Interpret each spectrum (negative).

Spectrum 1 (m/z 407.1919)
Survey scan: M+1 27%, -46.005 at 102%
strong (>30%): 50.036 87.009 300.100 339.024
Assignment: Ion formula probably C18H31O10-. Eluted at 1.0 min. Energy setting: 30.

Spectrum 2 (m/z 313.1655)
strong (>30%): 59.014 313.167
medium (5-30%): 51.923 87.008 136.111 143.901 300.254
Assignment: Ion formula C16H25O6-; adduct and structure open. This scan alone may not settle the call. The spectrum may be mixed. Eluted at 1.0 min. Energy setting: 30.
Peak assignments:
313.167 C16H25O6- (precursor)
87.008 C3H3O3-
59.014 C2H3O2-

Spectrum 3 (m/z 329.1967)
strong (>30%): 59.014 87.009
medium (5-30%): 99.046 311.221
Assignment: Ion formula probably C17H29O6-. The spectrum may be mixed. Eluted at 1.0 min. Energy setting: 30.
Peak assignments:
99.046 C5H7O2-
87.009 C3H3O3-
59.014 C2H3O2-

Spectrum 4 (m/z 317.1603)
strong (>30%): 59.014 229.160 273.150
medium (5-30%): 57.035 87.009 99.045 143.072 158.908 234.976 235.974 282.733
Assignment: Ion formula C15H25O7-; adduct and structure open. This scan alone may not settle the call. Much of the strong signal is not assigned to this ion. The spectrum may be mixed. Eluted at 1.0 min. Energy setting: 30.

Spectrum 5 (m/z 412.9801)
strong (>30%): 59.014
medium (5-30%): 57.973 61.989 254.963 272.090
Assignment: Formula candidates: C15H14BrN2O5S-, score 0.09. The spectrum may be mixed. Eluted at 1.0 min. Energy setting: 30.

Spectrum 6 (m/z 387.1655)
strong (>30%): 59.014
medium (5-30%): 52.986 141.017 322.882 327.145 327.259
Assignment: Ion formula probably C18H27O9-. The spectrum may be mixed. Eluted at 1.0 min. Energy setting: 30.
Peak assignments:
327.145 C16H23O7-
59.014 C2H3O2-

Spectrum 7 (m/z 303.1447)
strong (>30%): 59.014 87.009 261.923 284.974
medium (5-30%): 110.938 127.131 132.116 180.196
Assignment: Ion formula probably C14H23O7-. This scan alone may not settle the call. Much of the strong signal is not assigned to this ion. The spectrum may be mixed. Eluted at 1.0 min. Energy setting: 30.

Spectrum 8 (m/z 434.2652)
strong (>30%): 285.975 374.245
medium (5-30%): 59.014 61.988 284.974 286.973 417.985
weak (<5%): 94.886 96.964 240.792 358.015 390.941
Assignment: Neutral losses: C2H4O2 to 374.245. The spectrum may be mixed. Eluted at 1.0 min. Energy setting: 30.

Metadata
Source: Caenorhabditis elegans
MS platform: Thermo Orbitrap ID-X Tribrid
Genotype: wild type
Method: negative mode lipidomics, C18
Material: whole worms (day 1 adults)
Time: day 1 adult
Medium: NGM plates with OP50, 51 mM NaCl
Sample: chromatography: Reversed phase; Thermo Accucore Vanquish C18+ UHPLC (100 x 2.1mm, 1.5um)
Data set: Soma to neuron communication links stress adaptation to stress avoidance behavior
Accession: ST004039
